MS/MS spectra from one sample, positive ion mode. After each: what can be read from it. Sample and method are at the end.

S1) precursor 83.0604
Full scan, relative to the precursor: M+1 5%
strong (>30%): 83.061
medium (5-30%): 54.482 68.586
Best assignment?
Composition C4H7N2+; not identified further. This scan alone may not settle the call. It comes off at 1425 s. CE 53.

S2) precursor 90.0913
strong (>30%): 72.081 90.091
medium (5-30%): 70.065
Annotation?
[M+H]+ of C4H11NO, probably Dimethylethanolamine, CN(C)CCO. (p = 0.77) The spectrum may be mixed. It comes off at 1425 s. CE 53.
Peak formulas, by exact mass: 72.081 C4H10N+ (loss of H2O); 90.091 C4H12NO+ precursor
Candidates for C4H11NO [M+H]+, with the chance of each: Dimethylethanolamine, CN(C)CCO, p=0.77; none of these, p=0.23

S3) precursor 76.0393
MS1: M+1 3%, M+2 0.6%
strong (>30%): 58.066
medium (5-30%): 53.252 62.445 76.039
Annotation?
Composition C2H6NO2+; not identified further. This scan alone may not settle the call. Some main peaks are unassigned, so the spectrum may be mixed. It comes off at 1426 s. CE 53.

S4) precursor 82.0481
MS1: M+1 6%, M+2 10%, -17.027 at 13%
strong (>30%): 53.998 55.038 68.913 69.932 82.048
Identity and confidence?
Composition C4H5N2+; not identified further. The selected precursor is its M+1 isotope peak. It comes off at 1426 s. CE 53.

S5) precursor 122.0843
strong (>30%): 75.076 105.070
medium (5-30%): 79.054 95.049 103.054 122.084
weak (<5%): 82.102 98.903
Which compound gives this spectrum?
Small ions: 79.054 C6H7+. The spectrum may be mixed. It comes off at 1426 s. CE 53.

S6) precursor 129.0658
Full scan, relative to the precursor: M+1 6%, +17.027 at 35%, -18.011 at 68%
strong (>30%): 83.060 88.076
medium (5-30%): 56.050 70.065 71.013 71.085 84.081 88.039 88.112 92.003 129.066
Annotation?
Ion C5H9N2O2+, likely [M+H]+ of C5H8N2O2; structure open. Some main peaks are unassigned, so the spectrum may be mixed. It comes off at 1426 s. CE 53.

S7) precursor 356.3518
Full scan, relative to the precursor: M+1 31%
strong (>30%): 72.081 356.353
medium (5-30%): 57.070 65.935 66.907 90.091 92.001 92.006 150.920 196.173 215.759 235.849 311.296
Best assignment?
Ion C22H46NO2+, likely [M+H]+ of C22H45NO2; structure open. This scan alone may not settle the call. (p = 0.84). It comes off at 1426 s. CE 53.
Peak formulas, by exact mass: 57.070 C4H9+; 72.081 C4H10N+; 90.091 C4H12NO+; 356.353 C22H46NO2+ precursor
Candidates for C22H45NO2 [M+H]+, with the chance of each: 2-(dimethylamino)ethyl octadecanoate, CCCCCCCCCCCCCCCCCC(=O)OCCN(C)C, p=0.19; none of these, p=0.81

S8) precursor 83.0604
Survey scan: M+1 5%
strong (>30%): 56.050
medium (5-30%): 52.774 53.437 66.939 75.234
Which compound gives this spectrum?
Ion C4H7N2+, likely [M+H]+ of C4H6N2; structure open. This scan alone may not settle the call. (p = 0.74). It comes off at 1429 s. CE 53.
Peak formulas, by exact mass: 56.050 C3H6N+ (loss of HCN)
Candidates for C4H6N2 [M+H]+, with the chance of each: Fomepizole, Cc1cn[nH]c1, p=0.13; 1-Methylimidazole, Cn1ccnc1, p=0.04; none of these, p=0.83

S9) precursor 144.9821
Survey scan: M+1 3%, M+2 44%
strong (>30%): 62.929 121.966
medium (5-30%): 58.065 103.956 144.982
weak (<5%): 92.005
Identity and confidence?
Reads as inorganic or metal-containing ion. (p = 0.80). It comes off at 1429 s. CE 53.

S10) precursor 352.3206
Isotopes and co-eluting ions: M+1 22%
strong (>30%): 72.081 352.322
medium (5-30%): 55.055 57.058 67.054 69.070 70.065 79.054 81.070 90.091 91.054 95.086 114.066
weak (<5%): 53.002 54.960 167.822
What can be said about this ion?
[M+H]+ of C22H41NO2; a weak lead is 2-(dimethylamino)ethyl (9Z,12Z)-octadeca-9,12-dienoate, CCCCCC=CCC=CCCCCCCCC(=O)OCCN(C)C or something close to it. (p = 0.56). It comes off at 1429 s. CE 53.
Peak formulas, by exact mass: 55.055 C4H7+; 67.054 C5H7+; 69.070 C5H9+; 70.065 C4H8N+; 72.081 C4H10N+; 79.054 C6H7+; 81.070 C6H9+; 90.091 C4H12NO+; 91.054 C7H7+; 95.086 C7H11+; 352.322 C22H42NO2+ precursor
Candidates for C22H41NO2 [M+H]+, with the chance of each: 2-(dimethylamino)ethyl (9Z,12Z)-octadeca-9,12-dienoate, CCCCCC=CCC=CCCCCCCCC(=O)OCCN(C)C, p=0.56; N-(1-hydroxybutan-2-yl)octadeca-9,12-dienamide, CCCCCC=CCC=CCCCCCCCC(=O)NC(CC)CO, p=0.05; none of these, p=0.39

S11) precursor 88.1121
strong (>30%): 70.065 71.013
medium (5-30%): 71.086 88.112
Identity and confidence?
Composition C5H14N+; not identified further. The spectrum may be mixed. It comes off at 1429 s. CE 53.

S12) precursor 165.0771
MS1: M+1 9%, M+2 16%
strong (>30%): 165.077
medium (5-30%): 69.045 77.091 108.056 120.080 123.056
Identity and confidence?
Ion C7H9N4O+, likely [M+H]+ of C7H8N4O; structure open. Class: Imidazopyrimidines. This scan alone may not settle the call. (p = 0.93). It comes off at 1429 s. CE 53.
Peak formulas, by exact mass: 69.045 C3H5N2+ (loss of C4H4N2O); 108.056 C5H6N3+ (loss of C2H3NO); 123.056 C6H7N2O+ (loss of CH2N2); 165.077 C7H9N4O+ precursor
Candidates for C7H8N4O [M+H]+, with the chance of each: 6H-purin-6-one, 1,9-dihydro-1,9-dimethyl-, Cn1cnc2c(ncn2C)c1=O, p=0.25; 1,7-dimethylpurin-6-one, Cn1cnc2ncn(C)c2c1=O, p=0.17; none of these, p=0.58

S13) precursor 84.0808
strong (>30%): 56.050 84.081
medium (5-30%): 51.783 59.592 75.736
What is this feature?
Ion C5H10N+, likely [M+H]+ of C5H9N; structure open. This scan alone may not settle the call. (p = 0.76) The spectrum may be mixed. It comes off at 1429 s. CE 53.
Peak formulas, by exact mass: 56.050 C3H6N+ (loss of C2H4); 84.081 C5H10N+ precursor
Candidates for C5H9N [M+H]+, with the chance of each: Pentanenitrile, CCCCC#N, p=0.13; none of these, p=0.87

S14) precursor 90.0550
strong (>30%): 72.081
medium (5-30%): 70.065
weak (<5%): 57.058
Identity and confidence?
Composition C3H8NO2+; not identified further. Some main peaks are unassigned, so the spectrum may be mixed. The spectrum may be mixed. It comes off at 1432 s. CE 53.

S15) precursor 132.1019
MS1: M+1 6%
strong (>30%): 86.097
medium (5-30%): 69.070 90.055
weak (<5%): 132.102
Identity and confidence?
[M+H]+ of C6H13NO2; a weak lead is Isoleucine, CCC(C)C(N)C(=O)O or something close to it. Class: Carboxylic acids and derivatives. (p = 0.53). It comes off at 1432 s. CE 53.
Peak formulas, by exact mass: 69.070 C5H9+ (loss of CH5NO2); 86.097 C5H12N+ (loss of CH2O2); 90.055 C3H8NO2+ (loss of C3H6); 132.102 C6H14NO2+ precursor
Candidates for C6H13NO2 [M+H]+, with the chance of each: Isoleucine, CCC(C)C(N)C(=O)O, p=0.34; Leucine, CC(C)CC(N)C(=O)O, p=0.09; Norleucine, CCCCC(N)C(=O)O, p=0.03; none of these, p=0.54

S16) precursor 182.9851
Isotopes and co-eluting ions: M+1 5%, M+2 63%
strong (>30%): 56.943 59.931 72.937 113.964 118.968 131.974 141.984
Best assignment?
Reads as inorganic or metal-containing ion. (p = 0.80). It comes off at 1432 s. CE 53.

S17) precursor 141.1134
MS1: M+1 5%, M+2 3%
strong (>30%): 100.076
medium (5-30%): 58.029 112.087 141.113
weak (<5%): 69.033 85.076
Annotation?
Composition C6H13N4+; not identified further. It comes off at 1432 s. CE 53.

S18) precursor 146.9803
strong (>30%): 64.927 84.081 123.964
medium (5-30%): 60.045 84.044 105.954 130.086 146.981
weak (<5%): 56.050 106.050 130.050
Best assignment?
Reads as inorganic or metal-containing ion. (p = 0.80) The spectrum may be mixed. It comes off at 1432 s. CE 53.

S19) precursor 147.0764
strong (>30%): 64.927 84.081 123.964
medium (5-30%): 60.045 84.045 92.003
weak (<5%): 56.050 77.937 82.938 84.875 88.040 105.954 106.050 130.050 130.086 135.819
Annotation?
Composition C5H11N2O3+; not identified further. Some main peaks are unassigned, so the spectrum may be mixed. The spectrum may be mixed. It comes off at 1433 s. CE 53.

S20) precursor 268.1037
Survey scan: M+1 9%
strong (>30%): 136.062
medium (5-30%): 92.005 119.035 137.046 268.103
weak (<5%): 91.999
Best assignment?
[M+H]+ of C10H13N5O4, probably Adenosine, Nc1ncnc2c1ncn2C1OC(CO)C(O)C1O. Class: Purine nucleosides. (p = 0.84). It comes off at 1435 s. CE 53.
Peak formulas, by exact mass: 119.035 C5H3N4+ (loss of C5H11NO4); 136.062 C5H6N5+ protonated adenine; 137.046 C5H5N4O+ (loss of C5H9NO3); 268.103 C10H14N5O4+ precursor
Candidates for C10H13N5O4 [M+H]+, with the chance of each: Adenosine, Nc1ncnc2c1ncn2C1OC(CO)C(O)C1O, p=0.84; none of these, p=0.16

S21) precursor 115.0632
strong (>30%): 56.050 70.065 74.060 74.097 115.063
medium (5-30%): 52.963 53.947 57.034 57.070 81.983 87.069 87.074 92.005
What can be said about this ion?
Small ions: 74.060 C3H8NO+, 70.065 C4H8N+, 57.070 C4H9+, 57.034 C3H5O+, 56.050 C3H6N+. The spectrum may be mixed. It comes off at 1435 s. CE 53.

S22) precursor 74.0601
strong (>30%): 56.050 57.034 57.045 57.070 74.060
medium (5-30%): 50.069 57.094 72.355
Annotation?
Ion C3H8NO+, likely [M+H]+ of C3H7NO; structure open. This scan alone may not settle the call. (p = 0.90) The spectrum may be mixed. It comes off at 1439 s. CE 53.
Peak formulas, by exact mass: 56.050 C3H6N+ (loss of H2O); 57.034 C3H5O+ (loss of NH3); 74.060 C3H8NO+ precursor
Candidates for C3H7NO [M+H]+, with the chance of each: Dimethylformamide, CN(C)C=O, p=0.23; N-Methylacetamide, CNC(C)=O, p=0.06; Aminoacetone, CC(=O)CN, p=0.06; Acetone oxime, CC(C)=NO, p=0.05; Oxazolidine, C1COCN1, p=0.04; none of these, p=0.56

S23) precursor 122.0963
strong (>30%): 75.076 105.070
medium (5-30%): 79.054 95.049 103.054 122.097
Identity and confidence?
Composition C8H12N+; not identified further. The spectrum may be mixed. It comes off at 1439 s. CE 53.

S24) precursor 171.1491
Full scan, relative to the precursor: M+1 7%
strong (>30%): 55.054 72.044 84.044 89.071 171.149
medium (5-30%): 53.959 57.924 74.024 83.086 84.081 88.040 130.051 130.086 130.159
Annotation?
[M+H]+ of C9H18N2O; best candidate, uncertain: 3-Cyclohexyl-1,1-dimethylurea, CN(C)C(=O)NC1CCCCC1. (p = 0.61). It comes off at 1439 s. CE 53.
Peak formulas, by exact mass: 55.054 C4H7+ (loss of C5H12N2O); 72.044 C3H6NO+ (loss of C6H13N); 83.086 C6H11+ (loss of C3H8N2O); 84.044 C4H6NO+ (loss of C5H13N); 84.081 C5H10N+ (loss of C4H9NO); 89.071 C3H9N2O+ (loss of C6H10); 171.149 C9H19N2O+ precursor
Candidates for C9H18N2O [M+H]+, with the chance of each: 3-Cyclohexyl-1,1-dimethylurea, CN(C)C(=O)NC1CCCCC1, p=0.61; N,N,4,4,6-pentamethyl-5,6-dihydro-1,3-oxazin-2-amine, CC1CC(C)(C)N=C(N(C)C)O1, p=0.10; none of these, p=0.29

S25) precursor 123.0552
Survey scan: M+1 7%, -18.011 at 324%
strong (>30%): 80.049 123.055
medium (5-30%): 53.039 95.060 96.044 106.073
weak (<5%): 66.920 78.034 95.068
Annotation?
[M+H]+ of C6H6N2O; best candidate, uncertain: Nicotinamide, NC(=O)c1cccnc1. Class: Pyridines and derivatives. (p = 0.63). It comes off at 1442 s. CE 53.
Peak formulas, by exact mass: 53.039 C4H5+ (loss of C2H2N2O); 78.034 C5H4N+ (loss of CH3NO); 80.049 C5H6N+ (loss of HNCO); 95.060 C5H7N2+ (loss of CO); 96.044 C5H6NO+ (loss of HCN); 123.055 C6H7N2O+ precursor
Candidates for C6H6N2O [M+H]+, with the chance of each: Nicotinamide, NC(=O)c1cccnc1, p=0.63; none of these, p=0.37

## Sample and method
Organism: Mus musculus
Instrument: Thermo Q Exactive Orbitrap
Time: 4 h after injection
Treatment: vehicle (saline)
Material: duodenum intestinal content
Run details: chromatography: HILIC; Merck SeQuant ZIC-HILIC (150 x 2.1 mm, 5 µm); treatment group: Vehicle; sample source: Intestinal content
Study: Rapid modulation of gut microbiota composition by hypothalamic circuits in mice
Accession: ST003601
